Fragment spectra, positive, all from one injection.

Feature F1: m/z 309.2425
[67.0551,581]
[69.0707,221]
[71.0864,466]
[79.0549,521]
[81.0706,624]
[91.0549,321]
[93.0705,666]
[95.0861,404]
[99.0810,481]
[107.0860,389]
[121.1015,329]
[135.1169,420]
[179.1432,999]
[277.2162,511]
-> A weak lead: FA 18:3;O methyl ester, C19H32O3, [M+H]+. Confidence 0.65. Collision energy 27.5.
Assigned peaks: 67.0551: C5H7+ | 69.0707: C5H9+ | 71.0864: C5H11+ | 79.0549: C6H7+ | 81.0706: C6H9+ | 91.0549: C7H7+ | 93.0705: C7H9+ | 95.0861: C7H11+ | 99.0810: C6H11O+ | 107.0860: C8H11+ | 121.1015: C9H13+ | 135.1169: C10H15+ | 179.1432: C12H19O+ | 277.2162: C18H29O2+

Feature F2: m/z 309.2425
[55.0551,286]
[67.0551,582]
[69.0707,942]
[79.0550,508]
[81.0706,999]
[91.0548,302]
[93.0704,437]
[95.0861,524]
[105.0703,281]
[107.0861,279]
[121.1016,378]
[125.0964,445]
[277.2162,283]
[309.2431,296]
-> A weak lead: MG 16:2, C19H34O4, [M+H-H2O]+. Confidence 0.56. Collision energy 27.5.
Assigned peaks: 55.0551: C4H7+ | 67.0551: C5H7+ | 69.0707: C5H9+ | 79.0550: C6H7+ | 81.0706: C6H9+ | 91.0548: C7H7+ | 93.0704: C7H9+ | 95.0861: C7H11+ | 105.0703: C8H9+ | 107.0861: C8H11+ | 121.1016: C9H13+ | 125.0964: C8H13O+ | 277.2162: C18H29O2+ | 309.2431: precursor

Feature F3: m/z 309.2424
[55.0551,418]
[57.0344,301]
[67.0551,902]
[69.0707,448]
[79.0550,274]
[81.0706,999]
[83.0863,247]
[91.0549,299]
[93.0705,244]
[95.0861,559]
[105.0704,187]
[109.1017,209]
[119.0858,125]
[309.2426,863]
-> A weak lead: MG 16:2, C19H34O4, [M+H-H2O]+. Confidence 0.58. Collision energy 27.5.
Assigned peaks: 55.0551: C4H7+ | 57.0344: C3H5O+ | 67.0551: C5H7+ | 69.0707: C5H9+ | 79.0550: C6H7+ | 81.0706: C6H9+ | 83.0863: C6H11+ | 91.0549: C7H7+ | 93.0705: C7H9+ | 95.0861: C7H11+ | 105.0704: C8H9+ | 109.1017: C8H13+ | 119.0858: C9H11+ | 309.2426: precursor

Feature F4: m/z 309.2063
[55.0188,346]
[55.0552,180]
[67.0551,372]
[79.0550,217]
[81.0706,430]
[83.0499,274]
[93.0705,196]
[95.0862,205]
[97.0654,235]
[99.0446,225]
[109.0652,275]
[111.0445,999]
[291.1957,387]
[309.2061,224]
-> A weak lead: FA 18:4;O2, C18H28O4, [M+H]+. Confidence 0.56. Collision energy 27.5.
Assigned peaks: 55.0188: C3H3O+ | 55.0552: C4H7+ | 67.0551: C5H7+ | 79.0550: C6H7+ | 81.0706: C6H9+ | 83.0499: C5H7O+ | 93.0705: C7H9+ | 95.0862: C7H11+ | 97.0654: C6H9O+ | 99.0446: C5H7O2+ | 109.0652: C7H9O+ | 111.0445: C6H7O2+ | 291.1957: C18H27O3+ | 309.2061: precursor

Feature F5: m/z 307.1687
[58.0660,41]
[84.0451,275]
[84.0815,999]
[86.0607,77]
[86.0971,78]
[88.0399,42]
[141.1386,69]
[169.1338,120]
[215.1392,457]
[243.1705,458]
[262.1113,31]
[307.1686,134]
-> Ranked ion formulas (unconfirmed): C13H27N2O4S+ 0.82. If right, neutral C13H26N2O4S, [M+H]+. Under C13H27N2O4S+: peaks explained: 243.1705 C12H23N2O3+, 215.1392 C10H19N2O3+, 169.1338 C9H17N2O+, 141.1386 C8H17N2+, 88.0399 C3H6NO2+, 86.0971 C5H12N+, 86.0607 C4H8NO+, 84.0815 C5H10N+, 84.0451 C4H6NO+, 58.0660 C3H8N+. Collision energy 27.5.

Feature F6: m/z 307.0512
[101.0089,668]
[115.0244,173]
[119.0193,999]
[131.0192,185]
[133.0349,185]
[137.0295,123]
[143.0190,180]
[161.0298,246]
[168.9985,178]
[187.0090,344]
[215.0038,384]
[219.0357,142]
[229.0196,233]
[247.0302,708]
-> Mass differences fit C2H4O2 to 247.0302, C6H8O6 to 131.0192. Collision energy 27.5.

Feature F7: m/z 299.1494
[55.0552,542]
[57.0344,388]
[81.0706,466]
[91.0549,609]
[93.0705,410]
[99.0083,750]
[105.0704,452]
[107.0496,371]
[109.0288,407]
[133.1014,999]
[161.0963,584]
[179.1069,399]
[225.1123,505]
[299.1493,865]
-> Likely formula C15H22O6 ([M+H]+, ion C15H23O6+). Confidence 0.80. Collision energy 27.5.
Assigned peaks: 55.0552: C4H7+ | 57.0344: C3H5O+ | 81.0706: C6H9+ | 91.0549: C7H7+ | 93.0705: C7H9+ | 99.0083: C4H3O3+ | 105.0704: C8H9+ | 107.0496: C7H7O+ | 109.0288: C6H5O2+ | 133.1014: C10H13+ | 161.0963: C11H13O+ | 179.1069: C11H15O2+ | 225.1123: C12H17O4+ | 299.1493: precursor

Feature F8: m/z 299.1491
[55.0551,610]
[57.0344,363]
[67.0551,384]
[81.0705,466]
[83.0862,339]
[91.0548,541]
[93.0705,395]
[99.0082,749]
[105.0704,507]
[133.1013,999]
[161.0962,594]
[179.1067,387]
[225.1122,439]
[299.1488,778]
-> Likely formula C15H22O6 ([M+H]+, ion C15H23O6+). Confidence 0.80. Collision energy 27.5.
Assigned peaks: 55.0551: C4H7+ | 57.0344: C3H5O+ | 67.0551: C5H7+ | 81.0705: C6H9+ | 83.0862: C6H11+ | 91.0548: C7H7+ | 93.0705: C7H9+ | 99.0082: C4H3O3+ | 105.0704: C8H9+ | 133.1013: C10H13+ | 161.0962: C11H13O+ | 179.1067: C11H15O2+ | 225.1122: C12H17O4+ | 299.1488: precursor

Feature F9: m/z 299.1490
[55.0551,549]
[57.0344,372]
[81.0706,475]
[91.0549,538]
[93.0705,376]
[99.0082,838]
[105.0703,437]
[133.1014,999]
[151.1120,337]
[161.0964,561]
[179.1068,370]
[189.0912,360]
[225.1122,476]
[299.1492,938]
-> Likely formula C15H22O6 ([M+H]+, ion C15H23O6+). Confidence 0.80. Collision energy 27.5.
Assigned peaks: 55.0551: C4H7+ | 57.0344: C3H5O+ | 81.0706: C6H9+ | 91.0549: C7H7+ | 93.0705: C7H9+ | 99.0082: C4H3O3+ | 105.0703: C8H9+ | 133.1014: C10H13+ | 151.1120: C10H15O+ | 161.0964: C11H13O+ | 179.1068: C11H15O2+ | 189.0912: C12H13O2+ | 225.1122: C12H17O4+ | 299.1492: precursor

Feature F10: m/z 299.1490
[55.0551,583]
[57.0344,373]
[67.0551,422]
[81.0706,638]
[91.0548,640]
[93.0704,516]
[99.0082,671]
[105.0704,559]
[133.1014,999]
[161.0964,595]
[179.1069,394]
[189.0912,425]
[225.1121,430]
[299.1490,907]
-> Low-mass fragments fit 133.1014 C10H13+, 105.0704 C8H9+, 99.0082 C4H3O3+, 93.0704 C7H9+, 91.0548 C7H7+, 81.0706 C6H9+. Commonly read as 91.0548 (benzyl or tropylium), though other structures fit. Collision energy 27.5.

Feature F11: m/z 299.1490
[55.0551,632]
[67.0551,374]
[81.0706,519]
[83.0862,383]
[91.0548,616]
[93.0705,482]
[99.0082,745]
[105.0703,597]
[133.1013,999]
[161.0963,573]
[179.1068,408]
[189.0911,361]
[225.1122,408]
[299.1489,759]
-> Likely formula C15H22O6 ([M+H]+, ion C15H23O6+). Confidence 0.80. Collision energy 27.5.
Assigned peaks: 55.0551: C4H7+ | 67.0551: C5H7+ | 81.0706: C6H9+ | 83.0862: C6H11+ | 91.0548: C7H7+ | 93.0705: C7H9+ | 99.0082: C4H3O3+ | 105.0703: C8H9+ | 133.1013: C10H13+ | 161.0963: C11H13O+ | 179.1068: C11H15O2+ | 189.0911: C12H13O2+ | 225.1122: C12H17O4+ | 299.1489: precursor

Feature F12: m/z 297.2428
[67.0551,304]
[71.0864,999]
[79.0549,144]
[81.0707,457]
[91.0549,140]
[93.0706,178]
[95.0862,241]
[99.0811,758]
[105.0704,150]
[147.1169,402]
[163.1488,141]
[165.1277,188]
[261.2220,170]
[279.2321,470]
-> A weak lead: FA 18:2;O, C18H32O3, [M+H]+. Confidence 0.59. Collision energy 27.5.
Assigned peaks: 67.0551: C5H7+ | 71.0864: C5H11+ | 79.0549: C6H7+ | 81.0707: C6H9+ | 91.0549: C7H7+ | 93.0706: C7H9+ | 95.0862: C7H11+ | 99.0811: C6H11O+ | 105.0704: C8H9+ | 147.1169: C11H15+ | 163.1488: C12H19+ | 165.1277: C11H17O+ | 261.2220: C18H29O+ | 279.2321: C18H31O2+

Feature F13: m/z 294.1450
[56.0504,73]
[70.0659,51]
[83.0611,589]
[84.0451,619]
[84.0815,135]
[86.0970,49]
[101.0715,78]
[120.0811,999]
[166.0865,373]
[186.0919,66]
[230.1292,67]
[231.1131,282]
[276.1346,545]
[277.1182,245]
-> [M+H]+ of C14H19N3O4; a weak lead is Gln-Phe, NC(=O)CCC(N)C(=O)NC(Cc1ccccc1)C(=O)O or something close to it. Likely class: Carboxylic acids and derivatives. Confidence 0.70. Collision energy 27.5.
Assigned peaks: 56.0504: C3H6N+ | 70.0659: C4H8N+ | 83.0611: C4H7N2+ | 84.0451: C4H6NO+ | 84.0815: C5H10N+ | 86.0970: C5H12N+ | 101.0715: C4H9N2O+ | 120.0811: C8H10N+ | 166.0865: C9H12NO2+ | 186.0919: C12H12NO+ | 230.1292: C13H16N3O+ | 231.1131: C13H15N2O2+ | 276.1346: C14H18N3O3+ | 277.1182: C14H17N2O4+
Possible structures for C14H19N3O4 [M+H]+ (probability): Gln-Phe, NC(=O)CCC(N)C(=O)NC(Cc1ccccc1)C(=O)O: 70% | something else: 30%

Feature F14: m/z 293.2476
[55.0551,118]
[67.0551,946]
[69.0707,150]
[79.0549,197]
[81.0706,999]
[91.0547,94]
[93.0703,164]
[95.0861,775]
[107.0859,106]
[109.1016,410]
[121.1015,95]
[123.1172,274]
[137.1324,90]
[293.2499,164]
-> A weak lead: FA 18:3 methyl ester, C19H32O2, [M+H]+. Confidence 0.59. Collision energy 27.5.
Assigned peaks: 55.0551: C4H7+ | 67.0551: C5H7+ | 69.0707: C5H9+ | 79.0549: C6H7+ | 81.0706: C6H9+ | 91.0547: C7H7+ | 93.0703: C7H9+ | 95.0861: C7H11+ | 107.0859: C8H11+ | 109.1016: C8H13+ | 121.1015: C9H13+ | 123.1172: C9H15+ | 137.1324: C10H17+ | 293.2499: precursor

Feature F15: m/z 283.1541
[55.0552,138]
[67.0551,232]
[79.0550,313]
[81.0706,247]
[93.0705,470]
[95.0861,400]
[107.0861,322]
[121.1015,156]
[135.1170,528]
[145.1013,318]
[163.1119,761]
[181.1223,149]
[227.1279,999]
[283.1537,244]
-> Likely formula C15H22O5 ([M+H]+, ion C15H23O5+). Confidence 0.81. Collision energy 27.5.
Assigned peaks: 55.0552: C4H7+ | 67.0551: C5H7+ | 79.0550: C6H7+ | 81.0706: C6H9+ | 93.0705: C7H9+ | 95.0861: C7H11+ | 107.0861: C8H11+ | 121.1015: C9H13+ | 135.1170: C10H15+ | 145.1013: C11H13+ | 163.1119: C11H15O+ | 181.1223: C11H17O2+ | 227.1279: C12H19O4+ | 283.1537: precursor

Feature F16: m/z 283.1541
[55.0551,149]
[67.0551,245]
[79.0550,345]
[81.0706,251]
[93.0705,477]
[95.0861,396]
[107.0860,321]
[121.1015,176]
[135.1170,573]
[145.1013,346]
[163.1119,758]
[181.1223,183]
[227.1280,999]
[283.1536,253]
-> Likely formula C15H22O5 ([M+H]+, ion C15H23O5+). Confidence 0.81. Collision energy 27.5.
Assigned peaks: 55.0551: C4H7+ | 67.0551: C5H7+ | 79.0550: C6H7+ | 81.0706: C6H9+ | 93.0705: C7H9+ | 95.0861: C7H11+ | 107.0860: C8H11+ | 121.1015: C9H13+ | 135.1170: C10H15+ | 145.1013: C11H13+ | 163.1119: C11H15O+ | 181.1223: C11H17O2+ | 227.1280: C12H19O4+ | 283.1536: precursor

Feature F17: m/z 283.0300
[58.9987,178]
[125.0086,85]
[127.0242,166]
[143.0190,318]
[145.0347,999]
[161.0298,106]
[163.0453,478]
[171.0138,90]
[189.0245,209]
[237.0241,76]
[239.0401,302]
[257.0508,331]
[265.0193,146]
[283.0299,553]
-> Mass differences fit H2O to 265.0193, CO2 to 239.0401. Collision energy 27.5.

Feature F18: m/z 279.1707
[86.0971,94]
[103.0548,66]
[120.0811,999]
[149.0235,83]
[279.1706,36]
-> [M+H]+ of C15H22N2O3; a weak lead is H-Phe-Leu-OH, CC(C)CC(NC(=O)C(N)Cc1ccccc1)C(=O)O or something close to it. Likely class: Carboxylic acids and derivatives. Confidence 0.54. Collision energy 27.5.
Assigned peaks: 86.0971: C5H12N+ | 103.0548: C8H7+ | 120.0811: C8H10N+ | 149.0235: C8H5O3+ | 279.1706: precursor

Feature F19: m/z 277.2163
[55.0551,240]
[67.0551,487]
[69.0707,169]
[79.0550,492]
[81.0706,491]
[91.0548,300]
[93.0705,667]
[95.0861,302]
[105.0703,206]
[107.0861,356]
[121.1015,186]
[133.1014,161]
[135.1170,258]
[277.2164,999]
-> A weak lead: FA 18:3;O, C18H30O3, [M+H-H2O]+. Confidence 0.51. Collision energy 27.5.
Assigned peaks: 55.0551: C4H7+ | 67.0551: C5H7+ | 69.0707: C5H9+ | 79.0550: C6H7+ | 81.0706: C6H9+ | 91.0548: C7H7+ | 93.0705: C7H9+ | 95.0861: C7H11+ | 105.0703: C8H9+ | 107.0861: C8H11+ | 121.1015: C9H13+ | 133.1014: C10H13+ | 135.1170: C10H15+ | 277.2164: precursor

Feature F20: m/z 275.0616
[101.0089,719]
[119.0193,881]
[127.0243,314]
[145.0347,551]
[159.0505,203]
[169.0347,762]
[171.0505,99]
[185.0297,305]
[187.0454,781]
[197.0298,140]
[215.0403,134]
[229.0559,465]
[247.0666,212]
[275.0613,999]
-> Mass differences fit CO to 247.0666, CH2O2 to 229.0559, C2H4O2 to 215.0403. Collision energy 27.5.

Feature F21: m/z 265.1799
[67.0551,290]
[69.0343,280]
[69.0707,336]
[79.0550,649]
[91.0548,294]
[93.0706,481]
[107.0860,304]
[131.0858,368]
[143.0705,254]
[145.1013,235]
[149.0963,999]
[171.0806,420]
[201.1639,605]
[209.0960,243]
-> A weak lead: FA 16:4;O, C16H24O3, [M+H]+. Confidence 0.53. Collision energy 27.5.
Assigned peaks: 67.0551: C5H7+ | 69.0343: C4H5O+ | 69.0707: C5H9+ | 79.0550: C6H7+ | 91.0548: C7H7+ | 93.0706: C7H9+ | 107.0860: C8H11+ | 131.0858: C10H11+ | 143.0705: C7H11O3+ | 145.1013: C11H13+ | 149.0963: C10H13O+ | 201.1639: C15H21+

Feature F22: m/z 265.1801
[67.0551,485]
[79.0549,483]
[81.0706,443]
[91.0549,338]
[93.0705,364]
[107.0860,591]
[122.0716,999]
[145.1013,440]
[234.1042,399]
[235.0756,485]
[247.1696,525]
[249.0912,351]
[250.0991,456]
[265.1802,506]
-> Composition C16H25O3+; not identified further. Confidence 0.99. Collision energy 27.5.
Assigned peaks: 67.0551: C5H7+ | 79.0549: C6H7+ | 81.0706: C6H9+ | 91.0549: C7H7+ | 93.0705: C7H9+ | 107.0860: C8H11+ | 145.1013: C11H13+ | 247.1696: C16H23O2+ | 265.1802: precursor

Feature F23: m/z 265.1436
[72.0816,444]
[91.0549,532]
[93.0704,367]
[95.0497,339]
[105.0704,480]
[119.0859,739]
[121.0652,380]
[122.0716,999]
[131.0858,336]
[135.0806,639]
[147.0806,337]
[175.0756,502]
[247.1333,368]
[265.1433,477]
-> Composition C15H21O4+; not identified further. Confidence 1.00. Collision energy 27.5.
Assigned peaks: 91.0549: C7H7+ | 93.0704: C7H9+ | 95.0497: C6H7O+ | 105.0704: C8H9+ | 119.0859: C9H11+ | 121.0652: C8H9O+ | 131.0858: C10H11+ | 135.0806: C9H11O+ | 147.0806: C10H11O+ | 175.0756: C11H11O2+ | 247.1333: C15H19O3+ | 265.1433: precursor

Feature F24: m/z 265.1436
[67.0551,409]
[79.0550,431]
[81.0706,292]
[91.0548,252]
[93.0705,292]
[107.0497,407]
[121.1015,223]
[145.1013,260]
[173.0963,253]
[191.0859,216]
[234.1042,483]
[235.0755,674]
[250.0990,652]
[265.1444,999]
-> Composition C15H21O4+; not identified further. Confidence 0.95. Collision energy 27.5.
Assigned peaks: 67.0551: C5H7+ | 79.0550: C6H7+ | 81.0706: C6H9+ | 91.0548: C7H7+ | 93.0705: C7H9+ | 107.0497: C7H7O+ | 121.1015: C9H13+ | 145.1013: C11H13+ | 173.0963: C12H13O+ | 265.1444: precursor

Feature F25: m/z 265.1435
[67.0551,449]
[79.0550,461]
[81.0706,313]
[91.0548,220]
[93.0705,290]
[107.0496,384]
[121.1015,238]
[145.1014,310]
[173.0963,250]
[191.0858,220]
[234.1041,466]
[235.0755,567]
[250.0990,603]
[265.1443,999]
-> Composition C15H21O4+; not identified further. Confidence 0.95. Collision energy 27.5.
Assigned peaks: 67.0551: C5H7+ | 79.0550: C6H7+ | 81.0706: C6H9+ | 91.0548: C7H7+ | 93.0705: C7H9+ | 107.0496: C7H7O+ | 121.1015: C9H13+ | 145.1014: C11H13+ | 173.0963: C12H13O+ | 265.1443: precursor

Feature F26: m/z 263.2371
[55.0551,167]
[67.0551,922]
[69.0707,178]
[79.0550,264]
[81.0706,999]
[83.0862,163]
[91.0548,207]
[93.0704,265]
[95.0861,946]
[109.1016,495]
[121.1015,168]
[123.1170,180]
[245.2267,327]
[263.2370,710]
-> Composition C18H31O+; not identified further. Likely class: Fatty Acyls. Confidence 1.00. Collision energy 27.5.
Assigned peaks: 55.0551: C4H7+ | 67.0551: C5H7+ | 69.0707: C5H9+ | 79.0550: C6H7+ | 81.0706: C6H9+ | 83.0862: C6H11+ | 91.0548: C7H7+ | 93.0704: C7H9+ | 95.0861: C7H11+ | 109.1016: C8H13+ | 121.1015: C9H13+ | 123.1170: C9H15+ | 245.2267: C18H29+ | 263.2370: precursor

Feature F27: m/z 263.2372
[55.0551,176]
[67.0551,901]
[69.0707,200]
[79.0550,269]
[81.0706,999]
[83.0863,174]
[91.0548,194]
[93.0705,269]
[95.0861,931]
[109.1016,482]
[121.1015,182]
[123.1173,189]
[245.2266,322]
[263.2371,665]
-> Composition C18H31O+; not identified further. Likely class: Fatty Acyls. Confidence 1.00. Collision energy 27.5.
Assigned peaks: 55.0551: C4H7+ | 67.0551: C5H7+ | 69.0707: C5H9+ | 79.0550: C6H7+ | 81.0706: C6H9+ | 83.0863: C6H11+ | 91.0548: C7H7+ | 93.0705: C7H9+ | 95.0861: C7H11+ | 109.1016: C8H13+ | 121.1015: C9H13+ | 123.1173: C9H15+ | 245.2266: C18H29+ | 263.2371: precursor

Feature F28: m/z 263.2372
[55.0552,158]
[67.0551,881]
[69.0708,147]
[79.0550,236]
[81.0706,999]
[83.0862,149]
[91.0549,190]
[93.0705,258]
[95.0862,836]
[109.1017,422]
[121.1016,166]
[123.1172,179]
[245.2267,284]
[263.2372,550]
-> Composition C18H31O+; not identified further. Likely class: Fatty Acyls. Confidence 1.00. Collision energy 27.5.
Assigned peaks: 55.0552: C4H7+ | 67.0551: C5H7+ | 69.0708: C5H9+ | 79.0550: C6H7+ | 81.0706: C6H9+ | 83.0862: C6H11+ | 91.0549: C7H7+ | 93.0705: C7H9+ | 95.0862: C7H11+ | 109.1017: C8H13+ | 121.1016: C9H13+ | 123.1172: C9H15+ | 245.2267: C18H29+ | 263.2372: precursor

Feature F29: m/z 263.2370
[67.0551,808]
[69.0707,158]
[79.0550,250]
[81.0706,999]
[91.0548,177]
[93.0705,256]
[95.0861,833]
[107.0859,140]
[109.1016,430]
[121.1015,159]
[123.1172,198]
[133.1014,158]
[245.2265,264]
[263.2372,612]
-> Composition C18H31O+; not identified further. Likely class: Fatty Acyls. Confidence 1.00. Collision energy 27.5.
Assigned peaks: 67.0551: C5H7+ | 69.0707: C5H9+ | 79.0550: C6H7+ | 81.0706: C6H9+ | 91.0548: C7H7+ | 93.0705: C7H9+ | 95.0861: C7H11+ | 107.0859: C8H11+ | 109.1016: C8H13+ | 121.1015: C9H13+ | 123.1172: C9H15+ | 133.1014: C10H13+ | 245.2265: C18H29+ | 263.2372: precursor

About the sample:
Species named by the depositors: Lycium chinense
MS platform: Q Exactive
Data set: Reference metabolome of Lycium chinense, several tissues, redundant spectra removed
